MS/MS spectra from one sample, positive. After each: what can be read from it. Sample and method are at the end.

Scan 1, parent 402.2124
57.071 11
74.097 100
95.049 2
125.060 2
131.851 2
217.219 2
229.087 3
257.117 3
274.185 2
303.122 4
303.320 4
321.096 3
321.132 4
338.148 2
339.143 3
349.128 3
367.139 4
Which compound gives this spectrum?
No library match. Candidate ion formulas, none certain: C19H32NO8+, score 0.19. Fragments with one fitting formula: 74.097 C4H12N+. Retention 213 s.

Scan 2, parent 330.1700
74.097 10 C4H12N+
95.086 1 C7H11+
133.101 1 C10H13+
149.097 1 C10H13O+
150.055 2 C8H8NO2+
157.102 1 C12H13+
164.071 2 C9H10NO2+
175.112 1 C12H15O+
190.049 1
218.746 2
218.772 3
227.142 1
242.119 1 C15H16NO2+ (loss of C4H8O2)
270.149 13 C17H20NO2+ (loss of C2H4O2)
284.165 2 C18H22NO2+ (loss of CH2O2)
294.150 3 C19H20NO2+ (loss of 2 H2O)
312.160 23
330.170 100 C19H24NO4+ precursor
What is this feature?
The ion is C19H24NO4+. Retention 186 s.

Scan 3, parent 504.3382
57.071 9 C4H9+
66.027 6
74.097 100
86.953 5
89.060 35 C4H9O2+
133.086 16 C6H13O3+
217.272 26
228.782 6
303.319 12
What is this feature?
The ion is C22H50NO11+. A better scan would help confirm this. Retention 201 s.

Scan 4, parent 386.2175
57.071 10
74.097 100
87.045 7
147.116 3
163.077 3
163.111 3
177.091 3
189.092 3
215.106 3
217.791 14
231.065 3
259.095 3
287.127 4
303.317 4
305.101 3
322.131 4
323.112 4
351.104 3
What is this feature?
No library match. Candidate ion formulas, none certain: C19H32NO7+, score 0.44. Fragments with one fitting formula: 87.045 C4H7O2+, 74.097 C4H12N+, 57.071 C4H9+. Retention 212 s.

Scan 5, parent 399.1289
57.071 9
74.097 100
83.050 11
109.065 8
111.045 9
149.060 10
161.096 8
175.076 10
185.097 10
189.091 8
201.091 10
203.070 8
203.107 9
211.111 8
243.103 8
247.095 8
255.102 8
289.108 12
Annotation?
Best ion formula, uncertain: C18H23O10+. A better scan would help confirm this. Much of the strong signal is not assigned to this ion. Retention 208 s.

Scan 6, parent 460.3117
57.071 12 C4H9+
74.097 100
75.101 4
81.070 3
87.045 5 C4H7O2+
89.060 62 C4H9O2+
94.858 3
98.067 3
121.064 3
133.086 42 C6H13O3+
177.112 8 C8H17O4+
374.084 4
379.144 3
442.160 3
What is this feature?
Best ion formula, uncertain: C20H46NO10+. Retention 187 s.

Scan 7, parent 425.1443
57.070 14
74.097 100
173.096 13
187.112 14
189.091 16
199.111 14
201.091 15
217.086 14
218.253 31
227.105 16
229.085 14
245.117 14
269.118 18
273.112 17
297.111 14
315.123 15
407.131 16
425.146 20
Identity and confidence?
Best ion formula, uncertain: C20H25O10+. A better scan would help confirm this. Retention 216 s.

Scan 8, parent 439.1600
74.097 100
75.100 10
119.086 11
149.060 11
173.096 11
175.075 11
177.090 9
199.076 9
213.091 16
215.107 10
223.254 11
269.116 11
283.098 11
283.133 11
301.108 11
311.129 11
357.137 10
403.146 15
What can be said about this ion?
Best ion formula, uncertain: C21H27O10+. A better scan would help confirm this. Much of the strong signal is not assigned to this ion. Retention 194 s.

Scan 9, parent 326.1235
74.097 38 C4H12N+
162.091 31 C10H12NO+
175.112 6 C12H15O+
202.087 7 C12H12NO2+
206.081 51 C11H12NO3+
216.105 6
220.097 12 C12H14NO3+
234.114 11 C13H16NO3+ (loss of C2H4O4)
248.092 88 C13H14NO4+ (loss of C2H6O3)
262.108 16 C14H16NO4+ (loss of CH2O2 + H2O)
266.102 100
280.119 16 C14H18NO5+ (loss of CH2O2)
280.154 7
281.101 19
290.103 14 C15H16NO5+ (loss of 2 H2O)
308.113 22 C15H18NO6+ (loss of H2O)
308.150 9
326.120 18
What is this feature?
Ion C15H20NO7+, likely [M+H]+ of C15H19NO7; structure open. Retention 191 s.

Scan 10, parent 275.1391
58.066 100 C3H8N+
105.034 61 C7H5O+
105.070 3
143.086 3
157.101 3
159.081 3
162.092 63 C10H12NO+
173.096 4 C12H13O+
183.117 3
187.076 4
187.111 4
190.086 26 C11H12NO2+ (loss of C4H7NO)
201.091 4 C13H13O2+ (loss of C2H6N2O)
201.128 3
215.107 4
229.087 3
229.122 5
275.136 5
Annotation?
Best ion formula, uncertain: C15H19N2O3+. Another ion of the same compound would help confirm this. Retention 219 s.

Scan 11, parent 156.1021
55.055 1 C4H7+
57.071 2 C4H9+ (loss of C4H5NO2)
58.066 11 C3H8N+ (loss of C5H6O2)
67.055 2 C5H7+ (loss of C3H7NO2)
68.058 2
69.034 4 C4H5O+ (loss of C4H9NO)
69.071 2 C5H9+ (loss of C3H5NO2)
85.102 4 C6H13+ (loss of C2HNO2)
86.061 4 C4H8NO+ (loss of C4H6O)
97.102 2 C7H13+ (loss of CHNO2)
100.076 1
100.113 1
110.097 2 C7H12N+ (loss of CH2O2)
111.081 2 C7H11O+ (loss of CH3NO)
121.101 1
128.107 34 C7H14NO+ (loss of CO)
139.112 2
156.102 100 C8H14NO2+ precursor
What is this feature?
Ion C8H14NO2+, likely [M+H]+ of C8H13NO2; structure open. Retention 203 s.
Chance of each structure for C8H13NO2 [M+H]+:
- 3,3,4,4-tetramethylpyrrolidine-2,5-dione, CC1(C)C(=O)NC(=O)C1(C)C, p=0.12
- 3-methyl-4-propan-2-ylpyrrolidine-2,5-dione, CC(C)C1C(=O)NC(=O)C1C, p=0.03
- something else, p=0.85

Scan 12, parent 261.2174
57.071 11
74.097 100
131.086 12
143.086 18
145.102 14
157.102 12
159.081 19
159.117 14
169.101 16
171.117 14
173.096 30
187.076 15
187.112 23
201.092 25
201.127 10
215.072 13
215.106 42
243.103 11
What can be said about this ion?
Best ion formula, uncertain: C13H29N2O3+. A better scan would help confirm this. Much of the strong signal is not assigned to this ion. Retention 200 s.

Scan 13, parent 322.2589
57.071 7 C4H9+
74.097 100
173.097 3
189.091 3
216.105 3
230.120 3
232.133 3
234.114 3
258.118 4
276.126 4
277.155 4
278.211 2
304.120 7
304.155 3
Best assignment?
Best ion formula, uncertain: C16H36NO5+. Retention 215 s.

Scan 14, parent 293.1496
124.076 11 C7H10NO+
131.086 11 C10H11+
145.102 13 C11H13+
147.080 11
159.080 14 C11H11O+
159.116 11 C12H15+
173.096 17 C12H13O+
177.091 10 C11H13O2+
187.075 12 C12H11O2+
187.113 15 C13H15O+
201.091 17
219.101 11
229.086 12 C14H13O3+ (loss of CH8N2O)
229.124 10
247.095 13
247.142 12
275.137 18
293.149 100 C15H21N2O4+ precursor
What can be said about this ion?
Best ion formula, uncertain: C15H21N2O4+. A better scan would help confirm this. Retention 190 s.

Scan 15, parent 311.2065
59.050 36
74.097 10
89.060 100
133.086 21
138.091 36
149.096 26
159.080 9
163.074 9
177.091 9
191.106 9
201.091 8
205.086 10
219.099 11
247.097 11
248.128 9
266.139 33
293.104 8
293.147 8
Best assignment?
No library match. No formula scored well. Fragments with one fitting formula: 133.086 C6H13O3+, 89.060 C4H9O2+, 74.097 C4H12N+. Commonly read as 133.086 (polyethylene glycol unit), 89.060 (polyethylene glycol unit), though other structures fit. Retention 190 s.

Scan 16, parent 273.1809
58.066 18 C3H8N+
83.086 47 C6H11+
101.060 22 C5H9O2+
118.087 27 C5H12NO2+
128.107 100 C7H14NO+
143.086 21 C11H11+
156.102 70 C8H14NO2+
157.102 17 C12H13+
181.102 19
185.097 21
196.133 71 C11H18NO2+ (loss of C2H7NO2)
199.111 26
213.091 18
224.129 63 C12H18NO3+ (loss of CH7NO)
227.106 35
228.160 21 C12H22NO3+ (loss of CH3NO)
245.123 20
256.155 24 C13H22NO4+ (loss of NH3)
Identity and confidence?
Best ion formula, uncertain: C13H25N2O4+. Retention 194 s.

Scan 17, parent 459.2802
57.071 2
74.097 17
87.045 8 C4H7O2+
89.060 100 C4H9O2+ (piece *CCOCCO)
133.086 34 C6H13O3+ (piece *CCOCCOCCO)
177.113 4 C8H17O4+ (piece *CCOCCOCCOCCO)
Best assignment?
[M+H]+ of C20H42O11, probably decaethylene glycol, OCCOCCOCCOCCOCCOCCOCCOCCOCCOCCO. Retention 201 s.
Chance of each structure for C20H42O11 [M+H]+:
- decaethylene glycol, OCCOCCOCCOCCOCCOCCOCCOCCOCCOCCO, p=0.89
- something else, p=0.11

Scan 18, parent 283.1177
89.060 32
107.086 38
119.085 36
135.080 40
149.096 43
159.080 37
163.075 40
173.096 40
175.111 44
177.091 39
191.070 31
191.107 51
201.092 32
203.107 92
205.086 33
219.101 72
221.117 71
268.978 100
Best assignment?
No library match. No formula scored well. Mass differences fit CH2O2 + H2O to 219.101, C6H8O6 to 107.086. Fragments with one fitting formula: 107.086 C8H11+, 89.060 C4H9O2+. Commonly read as 89.060 (polyethylene glycol unit), though other structures fit. Retention 199 s.

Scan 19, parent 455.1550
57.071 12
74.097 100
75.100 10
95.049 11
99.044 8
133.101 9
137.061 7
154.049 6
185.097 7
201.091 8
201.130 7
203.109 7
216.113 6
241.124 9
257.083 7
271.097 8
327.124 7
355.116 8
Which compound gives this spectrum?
Best ion formula, uncertain: C21H27O11+. Another ion of the same compound would help confirm this. Much of the strong signal is not assigned to this ion. Retention 217 s.

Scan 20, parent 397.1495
74.097 100
109.066 15 C7H9O+
159.081 15 C11H11O+
173.097 13 C12H13O+
185.097 17 C13H13O+
187.076 16 C12H11O2+
199.112 15 C14H15O+
201.091 14 C13H13O2+
213.091 14 C14H13O2+
217.087 13 C13H13O3+
227.107 14 C15H15O2+
241.085 14
269.117 13
315.122 15
333.096 13
333.134 16 C18H21O6+ (loss of CH2O2 + H2O)
361.132 14
379.146 18
What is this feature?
Ion C19H25O9+, likely [M+H]+ of C19H24O9; structure open. Retention 193 s.

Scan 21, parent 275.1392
110.060 6 C6H8NO+
143.085 6 C11H11+
145.101 9 C11H13+
157.101 10 C12H13+
159.081 11 C11H11O+
159.116 7 C12H15+
173.095 10
187.112 10 C13H15O+ (loss of C2H4N2O2)
201.091 10 C13H13O2+ (loss of C2H6N2O)
212.107 7 C14H14NO+ (loss of CH5NO2)
214.123 27 C14H16NO+ (loss of CH3NO2)
215.106 17
217.958 11
229.087 7 C14H13O3+ (loss of CH6N2)
229.121 9
257.129 31 C15H17N2O2+ (loss of H2O)
258.112 39
275.138 100 C15H19N2O3+ precursor
What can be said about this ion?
The ion is C15H19N2O3+. Retention 185 s.

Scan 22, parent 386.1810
57.071 7 C4H9+
59.050 6 C3H7O+
74.097 100
83.050 4
93.071 2
103.039 9 C4H7O3+
117.055 16 C5H9O3+
147.081 3
159.080 3
163.113 3
173.097 3
215.107 3
259.097 3
277.108 3
287.129 2
305.102 3
305.138 3
323.112 3
Which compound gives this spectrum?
Best ion formula, uncertain: C18H28NO8+. Retention 207 s.

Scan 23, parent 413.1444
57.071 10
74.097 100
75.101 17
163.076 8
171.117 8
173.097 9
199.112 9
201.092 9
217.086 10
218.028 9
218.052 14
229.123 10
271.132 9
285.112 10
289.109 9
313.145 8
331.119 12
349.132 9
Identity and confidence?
The ion is C19H25O10+. A better scan would help confirm this. Much of the strong signal is not assigned to this ion. Retention 211 s.

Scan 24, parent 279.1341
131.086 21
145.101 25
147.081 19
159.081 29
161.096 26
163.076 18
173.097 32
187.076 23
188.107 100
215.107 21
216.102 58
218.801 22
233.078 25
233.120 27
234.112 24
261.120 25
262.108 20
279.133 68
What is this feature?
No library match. No formula scored well. Mass differences fit NH3 to 262.108. Fragments with one fitting formula: 159.081 C11H11O+, 145.101 C11H13+, 131.086 C10H11+. Retention 184 s.

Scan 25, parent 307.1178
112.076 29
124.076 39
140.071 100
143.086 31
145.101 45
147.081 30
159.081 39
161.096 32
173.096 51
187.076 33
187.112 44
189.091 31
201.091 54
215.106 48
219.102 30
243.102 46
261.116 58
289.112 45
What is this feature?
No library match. No formula scored well. Mass differences fit CH2O2 + H2O to 243.102. Fragments with one fitting formula: 159.081 C11H11O+, 147.081 C10H11O+, 145.101 C11H13+, 143.086 C11H11+, 140.071 C7H10NO2+, 124.076 C7H10NO+, 112.076 C6H10NO+. Retention 197 s.

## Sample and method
Source given for the study: environmental samples
MS platform: Q Exactive HF
Preparation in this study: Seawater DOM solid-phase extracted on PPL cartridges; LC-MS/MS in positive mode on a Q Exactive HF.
Sample: extract: PPL solid-phase extraction; material: seawater dissolved organic matter; setting: ocean cast 12; method: LC-MS/MS positive mode, Q Exactive HF
Dataset: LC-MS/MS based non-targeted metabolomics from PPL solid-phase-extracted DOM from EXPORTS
